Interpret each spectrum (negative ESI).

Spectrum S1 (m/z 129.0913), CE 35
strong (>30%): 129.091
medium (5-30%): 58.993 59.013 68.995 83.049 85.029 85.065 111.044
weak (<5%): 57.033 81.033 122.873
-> Likely formula C7H14O2 ([M-H]-, ion C7H13O2-). The spectrum may be mixed. tR 25.1 min.

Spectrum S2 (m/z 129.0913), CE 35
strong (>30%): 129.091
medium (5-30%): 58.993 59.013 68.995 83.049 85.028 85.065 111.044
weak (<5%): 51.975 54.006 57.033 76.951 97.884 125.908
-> Likely formula C7H14O2 ([M-H]-, ion C7H13O2-). The spectrum may be mixed. tR 25.5 min.

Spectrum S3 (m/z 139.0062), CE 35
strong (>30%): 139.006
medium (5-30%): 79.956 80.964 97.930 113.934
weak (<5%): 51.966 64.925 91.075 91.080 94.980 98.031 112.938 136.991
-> Likely inorganic or metal-containing ion. tR 25.6 min.

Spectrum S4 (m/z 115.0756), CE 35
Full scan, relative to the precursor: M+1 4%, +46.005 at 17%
strong (>30%): 115.076 [C6H11O2- precursor]
medium (5-30%): 71.049 [C4H7O- (C2H4O lost)] 97.029
weak (<5%): 59.013 [C2H3O2- (C4H8 lost)] 59.062 60.905
-> Tentative composition C6H11O2-. tR 25.8 min.
Structure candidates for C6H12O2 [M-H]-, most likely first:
- Cyclohexane-1,2-diol, OC1CCCCC1O: 36%
- something else: 64%

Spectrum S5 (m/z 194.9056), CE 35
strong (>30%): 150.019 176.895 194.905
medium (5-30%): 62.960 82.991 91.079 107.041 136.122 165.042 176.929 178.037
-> Likely inorganic or metal-containing ion. A better scan would help confirm this. The spectrum may be mixed. tR 25.4 min.

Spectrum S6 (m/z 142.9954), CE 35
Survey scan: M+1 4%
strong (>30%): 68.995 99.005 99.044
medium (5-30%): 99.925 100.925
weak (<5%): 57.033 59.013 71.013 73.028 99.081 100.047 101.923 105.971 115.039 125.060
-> Losses from the precursor: CO2 to 99.005, C2H2O3 to 68.995. No confident formula. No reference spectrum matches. tR 25.8 min.

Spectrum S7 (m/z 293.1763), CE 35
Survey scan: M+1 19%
strong (>30%): 220.147 221.155 [C14H21O2- (C3H4O2 lost)] 236.106
medium (5-30%): 71.013 [C3H3O2-] 192.116 193.159 [C13H21O-] 207.139 [C13H19O2- (C4H6O2 lost)] 235.134 [C14H19O3- (C3H6O lost)] 236.082
weak (<5%): 51.941 52.057 57.046 60.083 84.912 91.078 [C4H11O2-] 127.076 [C7H11O2-] 136.089 143.070 244.209 275.148
-> [M-H]- of C17H26O4; a weak lead is CC(C)(C)C1=CC(O)(CCC(=O)O)C=C(C(C)(C)C)C1=O or something close to it. tR 25.7 min.
Structure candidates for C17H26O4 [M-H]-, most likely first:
- CC(C)(C)C1=CC(O)(CCC(=O)O)C=C(C(C)(C)C)C1=O: 33%
- 2-(3,5-ditert-butyl-4-hydroxyphenoxy)propanoic acid, CC(Oc1cc(C(C)(C)C)c(O)c(C(C)(C)C)c1)C(=O)O: 10%
- something else: 57%

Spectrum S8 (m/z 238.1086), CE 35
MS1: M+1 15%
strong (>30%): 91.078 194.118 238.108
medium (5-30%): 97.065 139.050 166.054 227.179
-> Losses from the precursor: CO2 to 194.118. Ranked ion formulas (unconfirmed): C12H16NO4-, score 0.81. Top candidate: [M-H]- of C12H17NO4. If C12H16NO4-: peaks explained: 194.118 C11H16NO2-, 97.065 C6H9O-, 91.078 C4H11O2-. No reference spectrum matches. tR 25.7 min.

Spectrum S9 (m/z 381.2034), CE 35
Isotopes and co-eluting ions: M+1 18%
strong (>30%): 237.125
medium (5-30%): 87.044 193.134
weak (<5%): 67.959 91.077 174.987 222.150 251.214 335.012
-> Small ions: 87.044 C4H7O2-. Ranked ion formulas (unconfirmed): C19H29N2O6-, score 0.50. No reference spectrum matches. tR 25.7 min.

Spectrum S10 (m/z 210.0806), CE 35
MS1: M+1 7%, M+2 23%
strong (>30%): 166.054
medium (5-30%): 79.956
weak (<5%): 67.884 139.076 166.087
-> Ranked ion formulas (unconfirmed): C7H16NO4S-, score 0.63. Top candidate: [M-H]- of C7H17NO4S. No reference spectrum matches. tR 25.6 min.

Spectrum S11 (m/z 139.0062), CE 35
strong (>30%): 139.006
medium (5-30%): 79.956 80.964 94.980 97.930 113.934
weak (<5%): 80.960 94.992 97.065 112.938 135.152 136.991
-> Likely inorganic or metal-containing ion. tR 25.1 min.

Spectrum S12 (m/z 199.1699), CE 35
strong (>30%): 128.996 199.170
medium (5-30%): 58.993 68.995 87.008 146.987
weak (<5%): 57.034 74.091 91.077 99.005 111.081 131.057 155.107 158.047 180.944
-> Small ions: 91.077 C4H11O2-, 57.034 C3H5O-. No confident formula. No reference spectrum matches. The spectrum may be mixed. tR 25.4 min.

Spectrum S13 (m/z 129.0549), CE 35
strong (>30%): 58.993 111.044 [C6H7O2- (H2O lost)] 129.055 [C6H9O3- precursor]
medium (5-30%): 57.033 [C3H5O- (C3H4O2 lost)] 59.013 [C2H3O2- (C4H6O lost)] 63.039 68.995 79.991 83.049 [C5H7O- (CH2O2 lost)] 85.024 85.029 [C4H5O2- (C2H4O lost)] 85.065 [C5H9O- (CO2 lost)] 91.079 96.040
-> Tentative composition C6H9O3-. The spectrum may be mixed. tR 25.5 min.

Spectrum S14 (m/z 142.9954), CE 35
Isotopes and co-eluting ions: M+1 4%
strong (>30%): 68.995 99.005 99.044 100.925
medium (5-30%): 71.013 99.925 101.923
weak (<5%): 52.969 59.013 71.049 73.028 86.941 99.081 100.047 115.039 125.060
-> Losses from the precursor: CO2 to 99.005, C2H2O3 to 68.995. Small ions: 71.013 C3H3O2-. No confident formula. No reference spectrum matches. tR 25.1 min.

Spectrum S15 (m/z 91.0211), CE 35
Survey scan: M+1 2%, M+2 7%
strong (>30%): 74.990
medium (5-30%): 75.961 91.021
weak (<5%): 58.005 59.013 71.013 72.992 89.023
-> Ranked ion formulas (unconfirmed): C3H7OS-, score 0.18. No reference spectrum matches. tR 25.6 min.

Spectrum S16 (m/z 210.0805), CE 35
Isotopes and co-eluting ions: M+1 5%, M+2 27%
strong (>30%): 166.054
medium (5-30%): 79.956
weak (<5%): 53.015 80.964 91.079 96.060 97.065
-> Ranked ion formulas (unconfirmed): C7H16NO4S-, score 0.77. Top candidate: [M-H]- of C7H17NO4S. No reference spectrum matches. tR 25.2 min.

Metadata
Sample origin: Mus musculus
Acquired on: Thermo Q Exactive Orbitrap
Preparation in this study: Cells rinsed in ice-cold ammonium acetate, extracted with 80% methanol, dried, resuspended in water/acetonitrile; ZIC-pHILIC HILIC column, Q-Exactive, polarity switching, MS1 resolution 70,000.
Treatment: IL-2 and IL-15 stimulation
Material: primary NK cells from spleen
Data set: Primary human and mouse NK cell metabolomics
